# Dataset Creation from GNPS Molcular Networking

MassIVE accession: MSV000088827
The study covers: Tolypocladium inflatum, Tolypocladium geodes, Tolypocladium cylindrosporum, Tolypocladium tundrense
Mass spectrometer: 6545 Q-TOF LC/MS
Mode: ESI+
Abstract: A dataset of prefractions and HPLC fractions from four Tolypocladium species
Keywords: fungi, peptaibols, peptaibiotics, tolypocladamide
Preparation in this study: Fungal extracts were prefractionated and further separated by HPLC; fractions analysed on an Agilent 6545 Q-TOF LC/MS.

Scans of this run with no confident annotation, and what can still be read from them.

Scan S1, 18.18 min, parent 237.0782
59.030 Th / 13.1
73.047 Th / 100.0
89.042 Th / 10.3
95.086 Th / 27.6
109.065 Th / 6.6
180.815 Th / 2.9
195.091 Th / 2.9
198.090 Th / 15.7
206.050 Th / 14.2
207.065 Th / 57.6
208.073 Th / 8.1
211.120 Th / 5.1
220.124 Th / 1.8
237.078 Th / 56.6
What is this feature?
Probably not a sample metabolite as such: magnesium adduct ion, MgC9H15N3OS+. (p = 0.54)

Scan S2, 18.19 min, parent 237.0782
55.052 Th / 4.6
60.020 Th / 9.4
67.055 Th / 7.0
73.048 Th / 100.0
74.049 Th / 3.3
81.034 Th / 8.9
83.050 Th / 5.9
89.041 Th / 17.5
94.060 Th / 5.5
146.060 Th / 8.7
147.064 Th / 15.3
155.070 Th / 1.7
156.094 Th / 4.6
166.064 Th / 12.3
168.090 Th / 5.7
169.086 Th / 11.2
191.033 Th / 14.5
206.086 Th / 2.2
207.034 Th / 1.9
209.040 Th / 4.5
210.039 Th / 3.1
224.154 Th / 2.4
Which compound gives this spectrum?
Likely siloxane background ion. This scan alone may not settle the call. (p = 0.93)

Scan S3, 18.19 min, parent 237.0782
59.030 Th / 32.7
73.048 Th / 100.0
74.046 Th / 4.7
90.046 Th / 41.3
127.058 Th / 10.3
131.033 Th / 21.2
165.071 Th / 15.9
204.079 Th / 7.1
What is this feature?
Likely siloxane background ion. This scan alone may not settle the call. (p = 0.93)

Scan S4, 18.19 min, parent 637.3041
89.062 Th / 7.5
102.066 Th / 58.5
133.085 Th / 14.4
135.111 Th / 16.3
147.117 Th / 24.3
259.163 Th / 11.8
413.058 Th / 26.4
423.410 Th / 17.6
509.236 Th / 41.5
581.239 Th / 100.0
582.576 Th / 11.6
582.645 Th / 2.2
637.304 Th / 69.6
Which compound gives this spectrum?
Small ions: 147.117 C11H15+, 102.066 C3H8N3O+. Formula: undetermined. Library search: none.

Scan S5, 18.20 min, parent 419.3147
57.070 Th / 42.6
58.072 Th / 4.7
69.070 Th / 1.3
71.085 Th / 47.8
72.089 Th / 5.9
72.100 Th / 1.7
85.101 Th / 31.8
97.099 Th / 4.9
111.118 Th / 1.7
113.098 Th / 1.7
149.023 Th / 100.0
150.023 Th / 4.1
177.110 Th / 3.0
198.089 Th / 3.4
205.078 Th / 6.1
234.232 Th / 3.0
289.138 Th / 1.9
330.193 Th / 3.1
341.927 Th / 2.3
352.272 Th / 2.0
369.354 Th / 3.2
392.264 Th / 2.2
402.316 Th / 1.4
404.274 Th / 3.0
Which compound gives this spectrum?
Candidate ion formulas, none certain: C26H43O4+, score 0.70. If right, neutral C26H42O4, [M+H]+. Under C26H43O4+: fragments: 149.023 C8H5O3+, 85.101 C6H13+, 71.085 C5H11+, 57.070 C4H9+. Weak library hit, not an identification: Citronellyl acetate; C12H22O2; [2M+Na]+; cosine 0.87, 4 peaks.

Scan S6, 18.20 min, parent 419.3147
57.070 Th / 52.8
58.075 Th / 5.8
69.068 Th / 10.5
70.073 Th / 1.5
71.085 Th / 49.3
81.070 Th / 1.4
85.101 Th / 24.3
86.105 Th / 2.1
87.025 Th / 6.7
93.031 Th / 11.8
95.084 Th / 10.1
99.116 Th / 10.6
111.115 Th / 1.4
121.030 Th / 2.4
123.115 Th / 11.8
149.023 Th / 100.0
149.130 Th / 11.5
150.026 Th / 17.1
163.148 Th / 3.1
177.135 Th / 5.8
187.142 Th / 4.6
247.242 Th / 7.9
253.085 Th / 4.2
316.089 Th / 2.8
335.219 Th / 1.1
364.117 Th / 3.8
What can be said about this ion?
Small ions: 99.116 C7H15+, 85.101 C6H13+, 71.085 C5H11+, 57.070 C4H9+. Formula: undetermined. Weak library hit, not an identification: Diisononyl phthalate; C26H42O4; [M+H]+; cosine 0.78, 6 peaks.

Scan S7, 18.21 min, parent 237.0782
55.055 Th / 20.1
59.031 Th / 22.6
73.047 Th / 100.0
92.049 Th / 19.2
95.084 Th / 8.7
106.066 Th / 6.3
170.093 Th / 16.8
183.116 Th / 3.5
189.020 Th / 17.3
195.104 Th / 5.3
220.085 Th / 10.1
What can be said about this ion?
Small ions: 106.066 C7H8N+, 92.049 C6H6N+, 55.055 C4H7+. Formula: undetermined. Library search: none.

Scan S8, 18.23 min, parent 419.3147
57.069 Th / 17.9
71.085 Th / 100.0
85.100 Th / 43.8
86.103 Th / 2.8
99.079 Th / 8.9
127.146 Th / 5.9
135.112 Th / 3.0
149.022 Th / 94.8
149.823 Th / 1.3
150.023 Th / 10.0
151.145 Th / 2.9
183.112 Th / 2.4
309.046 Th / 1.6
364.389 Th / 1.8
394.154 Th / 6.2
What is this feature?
Candidate ion formulas, none certain: C26H43O4+, score 0.83. If right, neutral C26H42O4, [M+H]+. Under C26H43O4+: assigned ions: 149.022 C8H5O3+, 85.100 C6H13+, 71.085 C5H11+, 57.069 C4H9+. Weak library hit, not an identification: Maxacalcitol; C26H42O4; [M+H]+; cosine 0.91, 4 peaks.

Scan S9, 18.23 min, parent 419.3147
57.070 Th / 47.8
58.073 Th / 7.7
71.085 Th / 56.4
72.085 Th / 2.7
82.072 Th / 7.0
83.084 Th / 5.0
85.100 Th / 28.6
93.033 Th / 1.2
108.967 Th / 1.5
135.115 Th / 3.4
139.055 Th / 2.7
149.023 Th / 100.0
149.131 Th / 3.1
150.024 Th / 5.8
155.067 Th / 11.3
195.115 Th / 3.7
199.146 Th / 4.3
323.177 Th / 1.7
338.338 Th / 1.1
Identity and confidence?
Small ions: 85.100 C6H13+, 71.085 C5H11+, 57.070 C4H9+. Formula: undetermined. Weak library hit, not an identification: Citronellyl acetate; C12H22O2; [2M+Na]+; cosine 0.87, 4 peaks.

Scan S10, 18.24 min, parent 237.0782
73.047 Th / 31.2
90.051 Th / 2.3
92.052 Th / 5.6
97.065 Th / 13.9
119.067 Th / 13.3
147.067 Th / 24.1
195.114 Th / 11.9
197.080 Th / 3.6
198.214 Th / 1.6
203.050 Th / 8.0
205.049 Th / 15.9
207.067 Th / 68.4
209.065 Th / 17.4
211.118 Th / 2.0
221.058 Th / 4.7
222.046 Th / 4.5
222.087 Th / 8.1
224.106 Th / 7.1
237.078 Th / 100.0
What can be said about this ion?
Neutral losses: CH2O to 207.067. Small ions: 97.065 C6H9O+. Formula: undetermined. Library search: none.

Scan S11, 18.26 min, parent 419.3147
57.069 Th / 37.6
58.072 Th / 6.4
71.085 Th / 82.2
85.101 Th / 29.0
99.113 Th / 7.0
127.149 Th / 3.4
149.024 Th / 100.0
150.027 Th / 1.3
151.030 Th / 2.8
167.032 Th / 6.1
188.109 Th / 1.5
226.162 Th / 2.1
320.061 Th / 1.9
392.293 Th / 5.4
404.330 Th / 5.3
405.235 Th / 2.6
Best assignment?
Candidate ion formulas, none certain: C26H43O4+, score 0.77. If right, neutral C26H42O4, [M+H]+. Under C26H43O4+: peaks explained: 149.024 C8H5O3+, 85.101 C6H13+, 71.085 C5H11+, 57.069 C4H9+. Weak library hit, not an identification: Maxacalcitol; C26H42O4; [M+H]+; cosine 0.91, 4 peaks. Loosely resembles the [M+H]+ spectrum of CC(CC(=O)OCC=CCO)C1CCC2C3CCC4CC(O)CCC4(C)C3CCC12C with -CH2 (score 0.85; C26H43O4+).

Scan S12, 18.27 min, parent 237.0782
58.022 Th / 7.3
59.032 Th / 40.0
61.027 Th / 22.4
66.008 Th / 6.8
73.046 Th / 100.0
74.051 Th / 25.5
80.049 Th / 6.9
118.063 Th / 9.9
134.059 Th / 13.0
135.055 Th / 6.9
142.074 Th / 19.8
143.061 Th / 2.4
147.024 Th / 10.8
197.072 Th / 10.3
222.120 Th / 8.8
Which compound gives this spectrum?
Likely siloxane background ion. This scan alone may not settle the call. (p = 0.93)

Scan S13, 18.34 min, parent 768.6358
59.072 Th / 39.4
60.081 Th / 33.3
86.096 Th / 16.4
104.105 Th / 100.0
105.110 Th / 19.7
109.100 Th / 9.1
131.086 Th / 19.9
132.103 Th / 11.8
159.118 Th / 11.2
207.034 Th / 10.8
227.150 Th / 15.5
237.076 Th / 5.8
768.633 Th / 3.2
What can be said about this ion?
Small ions: 131.086 C10H11+, 86.096 C5H12N+, 60.081 C3H10N+. Commonly read as 86.096 (leucine or isoleucine immonium), though other structures fit. Formula: undetermined. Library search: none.

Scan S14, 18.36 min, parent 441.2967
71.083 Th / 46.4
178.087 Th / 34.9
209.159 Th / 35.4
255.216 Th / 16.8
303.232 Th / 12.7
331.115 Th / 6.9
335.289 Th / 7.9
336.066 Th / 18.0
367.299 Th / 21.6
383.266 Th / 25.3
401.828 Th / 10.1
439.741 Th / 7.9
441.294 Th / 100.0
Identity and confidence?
The ion is C26H42NaO4+. This ion alone may not settle the call.

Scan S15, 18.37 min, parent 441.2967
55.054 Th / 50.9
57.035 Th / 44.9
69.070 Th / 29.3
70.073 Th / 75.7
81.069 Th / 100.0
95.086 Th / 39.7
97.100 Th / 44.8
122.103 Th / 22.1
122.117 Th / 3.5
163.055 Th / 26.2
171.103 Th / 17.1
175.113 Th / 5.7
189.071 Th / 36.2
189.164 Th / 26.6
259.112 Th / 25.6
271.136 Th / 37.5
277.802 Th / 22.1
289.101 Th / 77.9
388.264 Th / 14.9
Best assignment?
The ion is C26H42NaO4+. This ion alone may not settle the call.

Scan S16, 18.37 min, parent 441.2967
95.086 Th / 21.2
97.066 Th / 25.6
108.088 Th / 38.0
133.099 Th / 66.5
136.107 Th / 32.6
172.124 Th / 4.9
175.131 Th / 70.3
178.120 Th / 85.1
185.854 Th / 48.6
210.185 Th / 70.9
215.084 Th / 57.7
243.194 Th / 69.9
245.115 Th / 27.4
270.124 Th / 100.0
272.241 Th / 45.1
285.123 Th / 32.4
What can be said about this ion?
Tentative composition C26H42NaO4+. This scan alone may not settle the call.
